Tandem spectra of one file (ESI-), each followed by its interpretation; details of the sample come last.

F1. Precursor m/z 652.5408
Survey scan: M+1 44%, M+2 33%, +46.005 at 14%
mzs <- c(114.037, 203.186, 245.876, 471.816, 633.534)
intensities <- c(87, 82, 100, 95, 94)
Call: Reads as inorganic or metal-containing ion. Estimated probability 0.65. Retention 11.7 min. Collision energy 25.

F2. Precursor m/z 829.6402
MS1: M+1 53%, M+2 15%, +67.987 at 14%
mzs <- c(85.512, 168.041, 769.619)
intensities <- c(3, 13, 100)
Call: Lipid SM 40:2;O2 (C45H89N2O6P, [M+HCOO]-); chains and positions are not fixed. Estimated probability 0.91. Retention 11.4 min. Collision energy 25.
Annotated peaks: 168.041 C4H11NO4P-; 769.619 C44H86N2O6P- loss of C2H4O2

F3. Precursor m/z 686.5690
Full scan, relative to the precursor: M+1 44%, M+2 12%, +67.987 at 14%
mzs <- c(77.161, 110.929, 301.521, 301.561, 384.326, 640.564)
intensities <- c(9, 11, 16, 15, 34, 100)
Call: Composition C43H76NO5-; not identified further. Likely class: Sphingolipids. Estimated probability 0.94. Retention 11.2 min. Collision energy 25.
Annotated peaks: 640.564 C42H74NO3- loss of CH2O2

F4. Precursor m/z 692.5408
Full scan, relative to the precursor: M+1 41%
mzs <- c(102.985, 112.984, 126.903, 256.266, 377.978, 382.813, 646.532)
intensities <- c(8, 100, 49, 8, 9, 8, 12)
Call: Tentative composition C39H75NNaO7-. This ion alone may not settle the call. Much of the strong signal is not assigned to this ion. Retention 12.2 min. Collision energy 25.

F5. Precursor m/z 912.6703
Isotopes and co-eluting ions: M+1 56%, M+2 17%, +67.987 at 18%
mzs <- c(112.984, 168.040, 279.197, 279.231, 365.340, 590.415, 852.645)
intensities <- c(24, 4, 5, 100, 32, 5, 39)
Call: Tentative composition C49H95NNaO12-. This ion alone may not settle the call. Estimated probability 0.87. Retention 12.6 min. Collision energy 25.
Annotated peaks: 279.231 C18H31O2-; 365.340 C24H45O2-

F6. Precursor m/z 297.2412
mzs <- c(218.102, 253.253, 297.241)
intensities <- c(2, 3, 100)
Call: Composition C18H33O3-; not identified further. This scan alone may not settle the call. Retention 10.6 min. Collision energy 25.

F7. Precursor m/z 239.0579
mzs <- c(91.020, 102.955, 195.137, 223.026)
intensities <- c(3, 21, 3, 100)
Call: Candidate ion formulas, none certain: C8H15O6S- (46% of fragment height); C11H12ClN2O2- (41% of fragment height). Top candidate: [M-H]- of C8H16O6S. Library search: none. Retention 13.1 min. Collision energy 25.

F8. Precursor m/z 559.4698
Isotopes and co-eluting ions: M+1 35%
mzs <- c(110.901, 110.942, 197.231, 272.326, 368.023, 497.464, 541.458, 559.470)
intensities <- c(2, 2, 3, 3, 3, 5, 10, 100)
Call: Composition C36H63O4-; not identified further. This scan alone may not settle the call. Retention 8.7 min. Collision energy 25.

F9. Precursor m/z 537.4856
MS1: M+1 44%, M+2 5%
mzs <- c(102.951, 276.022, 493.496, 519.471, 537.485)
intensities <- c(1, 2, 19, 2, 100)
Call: Ion C34H65O4-, likely [M-H]- of C34H66O4; structure open. Likely class: Fatty Acyls. Estimated probability 0.86. Retention 11.3 min. Collision energy 25.
Annotated peaks: 493.496 C33H65O2- loss of CO2; 537.485 C34H65O4- precursor
Possible structures for C34H66O4 [M-H]- (probability): 0.11 2,5-di(tetradecyl)hexanedioic acid, CCCCCCCCCCCCCCC(CCC(CCCCCCCCCCCCCC)C(=O)O)C(=O)O; 0.08 2-hexadecyl-3-tetradecylbutanedioic acid, CCCCCCCCCCCCCCCCC(C(=O)O)C(CCCCCCCCCCCCCC)C(=O)O; 0.07 2,2-bis(13-methyltetradecyl)butanedioic acid, CC(C)CCCCCCCCCCCCC(CCCCCCCCCCCCC(C)C)(CC(=O)O)C(=O)O; 0.06 2-decyl-3-icosylbutanedioic acid, CCCCCCCCCCCCCCCCCCCCC(C(=O)O)C(CCCCCCCCCC)C(=O)O; 0.68 other

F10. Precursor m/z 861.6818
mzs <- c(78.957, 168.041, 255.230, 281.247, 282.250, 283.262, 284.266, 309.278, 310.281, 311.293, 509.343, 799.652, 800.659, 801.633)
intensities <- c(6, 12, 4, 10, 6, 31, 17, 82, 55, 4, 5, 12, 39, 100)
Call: Likely the lipid SM 42:1;O2 (C47H95N2O6P, [M+HCOO]-). What was isolated is the M+2 isotope of that ion. Estimated probability 0.71. The spectrum may be mixed. Retention 12.3 min. Collision energy 25.

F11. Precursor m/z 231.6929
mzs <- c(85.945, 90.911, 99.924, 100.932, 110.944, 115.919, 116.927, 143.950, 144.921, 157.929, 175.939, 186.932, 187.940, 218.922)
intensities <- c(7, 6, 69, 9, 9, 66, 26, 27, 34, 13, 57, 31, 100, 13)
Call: Reads as inorganic or metal-containing ion. Estimated probability 0.65. Retention 9.0 min. Collision energy 25.

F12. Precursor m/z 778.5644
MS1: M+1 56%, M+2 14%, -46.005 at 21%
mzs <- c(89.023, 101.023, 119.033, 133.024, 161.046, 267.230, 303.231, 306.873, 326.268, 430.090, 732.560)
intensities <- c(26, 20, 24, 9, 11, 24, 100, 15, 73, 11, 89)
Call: Tentative composition C41H80NO12-. Estimated probability 0.72. Retention 8.5 min. Collision energy 25.
Annotated peaks: 119.033 C4H7O4-; 161.046 C9H7NO2-•; 267.230 C17H31O2-; 303.231 C20H31O2-; 326.268 C19H36NO3-

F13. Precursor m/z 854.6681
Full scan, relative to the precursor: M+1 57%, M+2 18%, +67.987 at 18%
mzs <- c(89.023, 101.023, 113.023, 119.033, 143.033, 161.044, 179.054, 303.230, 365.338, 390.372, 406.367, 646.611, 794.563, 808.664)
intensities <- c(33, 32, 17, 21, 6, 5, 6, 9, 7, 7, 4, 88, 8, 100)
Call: Composition C49H92NO10-; not identified further. Retention 12.8 min. Collision energy 25.

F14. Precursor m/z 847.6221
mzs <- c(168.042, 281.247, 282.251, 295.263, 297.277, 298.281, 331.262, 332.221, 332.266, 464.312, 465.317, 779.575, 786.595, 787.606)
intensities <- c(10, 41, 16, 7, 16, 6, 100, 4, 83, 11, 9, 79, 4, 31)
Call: A weak lead: PC 37:1, C45H88NO8P, [M+HCOO]-. What was isolated is the M+1 isotope of that ion. Estimated probability 0.67. The spectrum may be mixed. Retention 11.9 min. Collision energy 25.

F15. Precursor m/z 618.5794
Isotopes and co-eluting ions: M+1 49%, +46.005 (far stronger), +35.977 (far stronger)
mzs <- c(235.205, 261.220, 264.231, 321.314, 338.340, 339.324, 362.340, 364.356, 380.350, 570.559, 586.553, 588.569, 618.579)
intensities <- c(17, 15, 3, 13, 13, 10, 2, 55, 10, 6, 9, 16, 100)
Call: Likely the lipid Cer 40:2;O2 (C40H77NO3, [M-H]-). Estimated probability 0.70. Retention 12.9 min. Collision energy 25.
Annotated peaks: 235.205 C16H27O-; 261.220 C18H29O-; 264.231 C17H30NO-; 321.314 C22H41O-; 338.340 C22H44NO-; 339.324 C22H43O2-; 364.356 C24H46NO-; 380.350 C24H46NO2-; 570.559 C39H72NO- loss of CH4O2; 586.553 C39H72NO2- loss of CH4O; 588.569 C39H74NO2- loss of CH2O; 618.579 C40H76NO3- precursor

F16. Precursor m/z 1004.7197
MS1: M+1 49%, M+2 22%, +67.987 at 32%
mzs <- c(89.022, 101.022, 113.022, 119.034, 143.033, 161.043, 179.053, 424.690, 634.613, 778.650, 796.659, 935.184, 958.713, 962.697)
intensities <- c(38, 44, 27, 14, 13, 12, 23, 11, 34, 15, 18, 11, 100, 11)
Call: Mass differences fit CH2O2 to 958.713. Formula: undetermined. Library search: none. Retention 12.9 min. Collision energy 25.

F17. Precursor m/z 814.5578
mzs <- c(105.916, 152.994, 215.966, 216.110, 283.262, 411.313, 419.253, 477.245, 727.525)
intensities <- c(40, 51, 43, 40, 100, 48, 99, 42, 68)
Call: Likely the lipid PS 38:2 (C44H82NO10P, [M-H]-). Estimated probability 0.72. Retention 10.6 min. Collision energy 25.
Annotated peaks: 152.994 C3H6O5P-; 283.262 C18H35O2-; 419.253 C21H40O6P-; 477.245 C22H40NO8P-•

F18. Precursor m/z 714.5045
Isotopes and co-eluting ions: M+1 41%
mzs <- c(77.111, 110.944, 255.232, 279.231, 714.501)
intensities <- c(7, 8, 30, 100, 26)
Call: Likely the lipid PE 34:2 (C39H74NO8P, [M-H]-). Estimated probability 0.71. Retention 10.4 min. Collision energy 25.
Annotated peaks: 255.232 C16H31O2-; 279.231 C18H31O2-; 714.501 C39H73NO8P- precursor

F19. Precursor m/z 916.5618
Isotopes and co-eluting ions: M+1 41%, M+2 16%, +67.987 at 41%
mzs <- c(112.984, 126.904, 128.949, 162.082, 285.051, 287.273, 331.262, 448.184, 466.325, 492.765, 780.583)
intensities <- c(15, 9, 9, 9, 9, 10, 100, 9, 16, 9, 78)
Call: Likely the lipid PE O-42:7 (C47H82NO7P, [M+CF3COO]-). This ion alone may not settle the call. Estimated probability 0.84. Retention 12.1 min. Collision energy 25.
Annotated peaks: 287.273 C18H36FO-; 331.262 C22H35O2-

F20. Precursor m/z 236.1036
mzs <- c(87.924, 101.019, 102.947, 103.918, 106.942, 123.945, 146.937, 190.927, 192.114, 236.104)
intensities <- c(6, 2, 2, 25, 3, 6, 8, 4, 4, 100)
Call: Reads as inorganic or metal-containing ion. Estimated probability 0.80. The spectrum may be mixed. Retention 12.5 min. Collision energy 25.

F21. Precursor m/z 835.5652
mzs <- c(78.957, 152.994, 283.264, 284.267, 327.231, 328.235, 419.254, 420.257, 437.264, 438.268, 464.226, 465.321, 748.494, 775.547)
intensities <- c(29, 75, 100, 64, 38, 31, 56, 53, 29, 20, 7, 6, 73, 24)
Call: Composition C47H81NO9P-; not identified further. What was isolated is the M+1 isotope of that ion. The spectrum may be mixed. Retention 9.2 min. Collision energy 25.

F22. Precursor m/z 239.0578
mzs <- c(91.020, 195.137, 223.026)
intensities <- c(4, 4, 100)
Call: Candidate ion formulas, none certain: C11H12ClN2O2- (61% of fragment height). Top candidate: [M-H]- of C11H13ClN2O2. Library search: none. Retention 9.1 min. Collision energy 25.

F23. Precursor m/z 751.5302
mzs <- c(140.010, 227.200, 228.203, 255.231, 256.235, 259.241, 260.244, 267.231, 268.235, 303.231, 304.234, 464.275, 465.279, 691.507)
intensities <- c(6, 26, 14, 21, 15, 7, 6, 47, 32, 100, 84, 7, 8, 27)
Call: Likely the lipid PC 30:0 (C38H76NO8P, [M+HCOO]-). What was isolated is the M+1 isotope of that ion. Estimated probability 0.74. The spectrum may be mixed. Retention 8.8 min. Collision energy 25.

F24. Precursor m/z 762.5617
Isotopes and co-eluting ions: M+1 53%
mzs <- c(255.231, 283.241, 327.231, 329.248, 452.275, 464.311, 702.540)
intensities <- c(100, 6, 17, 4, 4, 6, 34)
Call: Ion C41H81NO9P-, likely [M+HCOO]- of C40H80NO7P; structure open. Likely class: Glycerophospholipids. Estimated probability 0.88. Retention 10.6 min. Collision energy 25.
Annotated peaks: 255.231 C16H31O2-; 283.241 C21H31-; 327.231 C22H31O2-; 464.311 C23H47NO6P-; 702.540 C39H77NO7P- loss of C2H4O2

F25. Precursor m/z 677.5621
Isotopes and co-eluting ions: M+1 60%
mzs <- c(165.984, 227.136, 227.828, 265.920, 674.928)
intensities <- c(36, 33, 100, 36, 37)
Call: Reads as inorganic or metal-containing ion. Estimated probability 0.65. Retention 12.9 min. Collision energy 25.

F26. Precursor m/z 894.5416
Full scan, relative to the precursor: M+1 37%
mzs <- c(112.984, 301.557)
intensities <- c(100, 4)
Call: Tentative composition C46H82NNaO12P-. This ion alone may not settle the call. Much of the strong signal is not assigned to this ion. Retention 9.0 min. Collision energy 25.

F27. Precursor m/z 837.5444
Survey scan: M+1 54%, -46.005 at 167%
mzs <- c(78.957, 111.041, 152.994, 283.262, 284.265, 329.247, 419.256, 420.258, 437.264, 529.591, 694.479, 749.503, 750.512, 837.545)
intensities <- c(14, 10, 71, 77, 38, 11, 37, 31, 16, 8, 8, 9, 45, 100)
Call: Composition C46H79NO10P-; not identified further. What was isolated is the M+1 isotope of that ion. Retention 9.8 min. Collision energy 25.

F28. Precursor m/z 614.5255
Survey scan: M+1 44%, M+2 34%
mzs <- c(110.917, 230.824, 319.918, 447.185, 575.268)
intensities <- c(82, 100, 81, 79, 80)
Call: Reads as inorganic or metal-containing ion. Estimated probability 0.65. Retention 12.1 min. Collision energy 25.

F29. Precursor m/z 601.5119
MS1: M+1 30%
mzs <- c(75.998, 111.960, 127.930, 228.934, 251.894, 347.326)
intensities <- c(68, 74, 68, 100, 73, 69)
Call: Reads as inorganic or metal-containing ion. Estimated probability 0.65. Retention 10.8 min. Collision energy 25.

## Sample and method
Acquired on: Thermo Q Exactive Plus Orbitrap
Study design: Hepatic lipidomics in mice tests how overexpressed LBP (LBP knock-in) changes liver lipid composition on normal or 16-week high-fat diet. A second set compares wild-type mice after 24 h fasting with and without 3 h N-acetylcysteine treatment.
Run details: method: negative mode, reversed phase C18; run type: pooled QC; material: Liver; chromatography: Reversed phase; ACQUITY UPLC CSH C18 (100 x 2.1mm,1.7um)
Dataset: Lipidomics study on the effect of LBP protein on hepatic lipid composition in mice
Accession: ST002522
